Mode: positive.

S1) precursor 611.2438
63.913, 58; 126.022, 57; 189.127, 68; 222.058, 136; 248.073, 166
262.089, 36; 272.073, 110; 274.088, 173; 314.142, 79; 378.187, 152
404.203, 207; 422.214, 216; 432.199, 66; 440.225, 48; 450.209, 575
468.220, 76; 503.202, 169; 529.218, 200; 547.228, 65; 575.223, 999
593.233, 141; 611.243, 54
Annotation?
Tentative composition C29H43N2O8S2+. This scan alone may not settle the call. (p = 0.75). Observed at 10.2 min.
Peak formulas, by exact mass: m/z 126.022 C2H8NO3S+ | m/z 189.127 C13H17O+ | m/z 222.058 C11H12NO2S+ | m/z 248.073 C13H14NO2S+ | m/z 272.073 C15H14NO2S+ | m/z 314.142 C15H24NO4S+ | m/z 378.187 C24H28NOS+ | m/z 404.203 C26H30NOS+ | m/z 422.214 C26H32NO2S+ | m/z 432.199 C27H30NO2S+ | m/z 440.225 C26H34NO3S+ | m/z 450.209 C27H32NO3S+ | m/z 468.220 C27H34NO4S+ | m/z 503.202 C26H35N2O4S2+ | m/z 529.218 C28H37N2O4S2+ loss of CH6O4 | m/z 547.228 C28H39N2O5S2+ loss of CH2O2 + H2O | m/z 575.223 C29H39N2O6S2+ loss of 2 H2O | m/z 593.233 C29H41N2O7S2+ loss of H2O | m/z 611.243 C29H43N2O8S2+ precursor

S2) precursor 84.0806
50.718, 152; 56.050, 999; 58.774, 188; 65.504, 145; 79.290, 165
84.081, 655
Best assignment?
Composition C5H10N+; not identified further. This scan alone may not settle the call. (p = 0.98). Observed at 10.2 min.
Candidates for C5H9N [M+H]+, with the chance of each: Pentanenitrile, CCCCC#N: 11% | 2-Methylbutyronitrile, CCC(C)C#N: 4% | none of these: 85%
Peak formulas, by exact mass: m/z 56.050 C3H6N+ loss of C2H4 | m/z 84.081 C5H10N+ precursor

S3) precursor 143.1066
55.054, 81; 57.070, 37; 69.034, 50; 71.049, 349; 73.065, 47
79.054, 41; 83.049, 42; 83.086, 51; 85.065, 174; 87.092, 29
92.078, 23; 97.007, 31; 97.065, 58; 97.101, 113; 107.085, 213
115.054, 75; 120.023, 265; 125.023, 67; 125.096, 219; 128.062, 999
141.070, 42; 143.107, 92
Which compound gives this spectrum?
Composition C8H15O2+; not identified further. Observed at 10.2 min.

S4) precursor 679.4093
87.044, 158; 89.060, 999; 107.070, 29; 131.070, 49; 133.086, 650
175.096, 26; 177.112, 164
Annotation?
Likely HO-PEG15-OH, OCCOCCOCCOCCOCCOCCOCCOCCOCCOCCOCCOCCOCCOCCOCCO (C30H62O16, [M+H]+). (p = 0.86). Observed at 10.2 min.
Candidates for C30H62O16 [M+H]+, with the chance of each: HO-PEG15-OH, OCCOCCOCCOCCOCCOCCOCCOCCOCCOCCOCCOCCOCCOCCOCCO: 86% | none of these: 14%
Peak formulas, by exact mass: m/z 87.044 C4H7O2+ | m/z 89.060 C4H9O2+ (piece *CCOCCO) | m/z 131.070 C6H11O3+ | m/z 133.086 C6H13O3+ (piece *CCOCCOCCO) | m/z 177.112 C8H17O4+ (piece *CCOCCOCCOCCO)

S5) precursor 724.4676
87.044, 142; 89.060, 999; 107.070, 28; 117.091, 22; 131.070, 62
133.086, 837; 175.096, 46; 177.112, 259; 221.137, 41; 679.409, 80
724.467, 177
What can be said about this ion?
Tentative composition C32H70NO16+. (p = 0.59). Observed at 10.3 min.
Candidates for C32H66O16 [M+NH4]+, with the chance of each: OCCOCCOCCOCCOCCOCCOCCOCCCCOCCOCCOCCOCCOCCOCCOCCO (in silico): 11% | CCOCCOCCOCCOCCOCCOCCOCCOCCOCCOCCOCCOCCOCCOCCOCCO: 4% | none of these: 85%
Peak formulas, by exact mass: m/z 87.044 C4H7O2+ | m/z 89.060 C4H9O2+ | m/z 131.070 C6H11O3+ | m/z 133.086 C6H13O3+ | m/z 175.096 C8H15O4+ | m/z 177.112 C8H17O4+ | m/z 221.137 C10H21O5+ | m/z 679.409 C30H63O16+ loss of C2H7N | m/z 724.467 C32H70NO16+ precursor

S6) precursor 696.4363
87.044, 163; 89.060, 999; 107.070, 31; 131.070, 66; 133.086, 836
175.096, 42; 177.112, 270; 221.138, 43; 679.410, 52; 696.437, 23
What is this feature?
Likely HO-PEG15-OH, OCCOCCOCCOCCOCCOCCOCCOCCOCCOCCOCCOCCOCCOCCOCCO (C30H62O16, [M+NH4]+). (p = 0.89). Observed at 10.3 min.
Candidates for C30H62O16 [M+NH4]+, with the chance of each: HO-PEG15-OH, OCCOCCOCCOCCOCCOCCOCCOCCOCCOCCOCCOCCOCCOCCOCCO: 89% | none of these: 11%
Peak formulas, by exact mass: m/z 87.044 C4H7O2+ | m/z 89.060 C4H9O2+ (piece *CCOCCO) | m/z 131.070 C6H11O3+ | m/z 133.086 C6H13O3+ (piece *CCOCCOCCO) | m/z 175.096 C8H15O4+ | m/z 177.112 C8H17O4+ (piece *CCOCCOCCOCCO) | m/z 221.138 C10H21O5+ (piece *CCOCCOCCOCCOCCO) | m/z 679.410 C30H63O16+ loss of NH3 | m/z 696.437 C30H66NO16+ precursor

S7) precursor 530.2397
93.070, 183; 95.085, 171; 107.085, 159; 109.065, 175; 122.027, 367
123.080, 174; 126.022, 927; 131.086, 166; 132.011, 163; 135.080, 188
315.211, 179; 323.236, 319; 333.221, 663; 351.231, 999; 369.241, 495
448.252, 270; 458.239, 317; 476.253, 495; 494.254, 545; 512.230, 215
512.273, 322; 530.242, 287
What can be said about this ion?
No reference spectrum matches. Formula candidates: C25H40NO9S+ (83% of fragment height). Assuming C25H40NO9S+: main product ions: 512.230 C25H38NO8S+, 458.239 C22H36NO9+, 369.241 C24H33O3+, 351.231 C24H31O2+, 333.221 C24H29O+, 323.236 C23H31O+, 315.211 C24H27+, 135.080 C9H11O+, 132.011 C4H6NO2S+, 131.086 C10H11+, 126.022 C2H8NO3S+, 123.080 C8H11O+, 122.027 C3H8NO2S+, 109.065 C7H9O+, 107.085 C8H11+, 95.085 C7H11+, 93.070 C7H9+. Losses from the precursor: H2O to 512.230. Observed at 10.3 min.

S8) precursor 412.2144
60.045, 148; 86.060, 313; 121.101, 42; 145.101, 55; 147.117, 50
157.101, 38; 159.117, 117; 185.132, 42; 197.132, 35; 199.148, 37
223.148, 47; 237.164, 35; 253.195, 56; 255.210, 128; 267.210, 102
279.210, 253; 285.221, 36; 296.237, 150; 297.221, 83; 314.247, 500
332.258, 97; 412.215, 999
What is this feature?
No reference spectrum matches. Formula candidates: C21H34NO5S+ (81% of fragment height). Losses from the precursor: SO3 to 332.258. Fragments with one fitting formula: 159.117 C12H15+, 157.101 C12H13+, 147.117 C11H15+, 145.101 C11H13+, 121.101 C9H13+, 86.060 C4H8NO+, 60.045 C2H6NO+. Observed at 10.3 min.

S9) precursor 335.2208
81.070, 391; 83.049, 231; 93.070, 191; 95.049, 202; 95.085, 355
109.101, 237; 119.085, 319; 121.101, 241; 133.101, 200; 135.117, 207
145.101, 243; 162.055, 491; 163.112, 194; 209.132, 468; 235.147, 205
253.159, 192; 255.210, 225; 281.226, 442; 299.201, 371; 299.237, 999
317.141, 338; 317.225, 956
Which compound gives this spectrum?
Composition C20H31O4+; not identified further. (p = 0.92). Observed at 10.3 min.
Candidates, with the chance of each: Prostaglandin H2, CCCCCC(O)C=CC1C2CC(OO2)C1CC=CCCCC(=O)O as [M+H-H2O]+: 7% | 14-deoxyandrographolide, C=C1CCC2C(C)(CO)C(O)CCC2(C)C1CCC1=CCOC1=O as [M+H]+: 6% | 8alpha-8-Hydroxy-12-oxo-13-abieten-18-oic acid, CC(C)C1=CC2(O)CCC3C(C)(C(=O)O)CCCC3(C)C2CC1=O as [M+H]+: 3% | none of these: 84%
Peak formulas, by exact mass: m/z 81.070 C6H9+ | m/z 83.049 C5H7O+ | m/z 93.070 C7H9+ | m/z 95.049 C6H7O+ | m/z 95.085 C7H11+ | m/z 109.101 C8H13+ | m/z 119.085 C9H11+ | m/z 121.101 C9H13+ | m/z 133.101 C10H13+ | m/z 135.117 C10H15+ | m/z 145.101 C11H13+ | m/z 163.112 C11H15O+ | m/z 235.147 C18H19+ | m/z 253.159 C18H21O+ loss of C2H10O3 | m/z 255.210 C19H27+ loss of CH4O4

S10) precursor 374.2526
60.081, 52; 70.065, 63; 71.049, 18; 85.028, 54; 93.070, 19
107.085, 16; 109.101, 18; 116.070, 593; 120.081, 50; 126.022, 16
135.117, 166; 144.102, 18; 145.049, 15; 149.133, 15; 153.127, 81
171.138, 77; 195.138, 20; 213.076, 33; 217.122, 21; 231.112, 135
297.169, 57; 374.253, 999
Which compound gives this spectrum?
C19H36NO6+; most likely C19H35NO6 as [M+H]+. No structure assigned. (p = 0.77). Observed at 10.3 min.
Peak formulas, by exact mass: m/z 60.081 C3H10N+ | m/z 70.065 C4H8N+ | m/z 85.028 C4H5O2+ | m/z 116.070 C5H10NO2+ | m/z 120.081 C8H10N+ | m/z 135.117 C10H15+ | m/z 153.127 C10H17O+ | m/z 171.138 C10H19O2+ | m/z 297.169 C16H25O5+ loss of C3H11NO | m/z 374.253 C19H36NO6+ precursor

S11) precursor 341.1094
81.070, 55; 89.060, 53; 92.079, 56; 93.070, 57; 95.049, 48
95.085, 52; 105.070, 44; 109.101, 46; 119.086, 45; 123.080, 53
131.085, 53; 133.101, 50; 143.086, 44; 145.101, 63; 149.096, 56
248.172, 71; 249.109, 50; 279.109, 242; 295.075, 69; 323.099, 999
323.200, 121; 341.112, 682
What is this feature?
C16H18N2NaO5+; most likely C16H18N2O5 as [M+Na]+. No structure assigned. Another ion of the same compound would help confirm this. (p = 0.73). Observed at 10.4 min.
Peak formulas, by exact mass: m/z 81.070 C6H9+ | m/z 89.060 C4H9O2+ | m/z 93.070 C7H9+ | m/z 95.049 C6H7O+ | m/z 95.085 C7H11+ | m/z 105.070 C8H9+ | m/z 109.101 C8H13+ | m/z 119.086 C9H11+ | m/z 123.080 C8H11O+ | m/z 131.085 C10H11+ | m/z 133.101 C10H13+ | m/z 143.086 C11H11+ | m/z 145.101 C11H13+ | m/z 149.096 C10H13O+ | m/z 279.109 C14H17NO5+• | m/z 323.099 C16H16N2NaO4+ loss of H2O | m/z 341.112 C16H18N2NaO5+ precursor

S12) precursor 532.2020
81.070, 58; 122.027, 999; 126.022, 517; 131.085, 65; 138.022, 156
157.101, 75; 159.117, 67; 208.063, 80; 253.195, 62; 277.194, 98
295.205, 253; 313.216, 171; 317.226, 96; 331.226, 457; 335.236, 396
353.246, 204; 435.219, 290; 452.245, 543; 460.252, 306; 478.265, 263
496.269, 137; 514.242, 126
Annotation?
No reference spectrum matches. No formula scored well. Losses from the precursor: SO3 to 452.245. Fragments with one fitting formula: 159.117 C12H15+, 157.101 C12H13+, 131.085 C10H11+, 81.070 C6H9+. Observed at 10.4 min.

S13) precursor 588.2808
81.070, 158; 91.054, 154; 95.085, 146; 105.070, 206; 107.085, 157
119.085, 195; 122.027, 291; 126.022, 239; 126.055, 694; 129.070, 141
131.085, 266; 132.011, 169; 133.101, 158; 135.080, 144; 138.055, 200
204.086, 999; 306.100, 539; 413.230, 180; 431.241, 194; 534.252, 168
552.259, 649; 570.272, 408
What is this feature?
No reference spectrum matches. Formula candidates: C26H47NNaO10S+ (96% of fragment height). Losses from the precursor: H2O to 570.272, 2 H2O to 552.259. Fragments with one fitting formula: 138.055 C7H8NO2+, 135.080 C9H11O+, 133.101 C10H13+, 131.085 C10H11+, 129.070 C10H9+, 126.055 C6H8NO2+, 119.085 C9H11+, 107.085 C8H11+, 105.070 C8H9+, 95.085 C7H11+, 91.054 C7H7+, 81.070 C6H9+. Observed at 10.4 min.

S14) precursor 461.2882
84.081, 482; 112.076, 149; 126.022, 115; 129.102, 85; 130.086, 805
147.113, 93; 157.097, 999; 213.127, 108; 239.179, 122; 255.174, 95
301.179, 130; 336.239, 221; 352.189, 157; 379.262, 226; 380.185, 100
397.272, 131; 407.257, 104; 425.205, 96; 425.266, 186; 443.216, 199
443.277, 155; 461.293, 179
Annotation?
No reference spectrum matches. No formula scored well. Losses from the precursor: H2O to 443.277, 2 H2O to 425.266, 3 H2O to 407.257, CH2O2 + H2O to 397.272. Fragments with one fitting formula: 157.097 C7H13N2O2+, 147.113 C6H15N2O2+, 130.086 C6H12NO2+, 129.102 C6H13N2O+, 112.076 C6H10NO+, 84.081 C5H10N+. Observed at 10.5 min.

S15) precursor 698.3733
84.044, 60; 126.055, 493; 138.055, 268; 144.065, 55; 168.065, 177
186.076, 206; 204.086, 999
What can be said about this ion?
Tentative composition C35H56NO13+. (p = 0.58). Observed at 10.5 min.
Peak formulas, by exact mass: m/z 84.044 C4H6NO+ | m/z 126.055 C6H8NO2+ | m/z 138.055 C7H8NO2+ | m/z 144.065 C6H10NO3+ | m/z 168.065 C8H10NO3+ | m/z 186.076 C8H12NO4+ | m/z 204.086 C8H14NO5+

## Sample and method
Source: Homo sapiens
Preparation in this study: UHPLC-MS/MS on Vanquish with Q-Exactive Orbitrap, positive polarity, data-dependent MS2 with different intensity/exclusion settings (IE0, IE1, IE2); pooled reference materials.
Material: meconium
Method: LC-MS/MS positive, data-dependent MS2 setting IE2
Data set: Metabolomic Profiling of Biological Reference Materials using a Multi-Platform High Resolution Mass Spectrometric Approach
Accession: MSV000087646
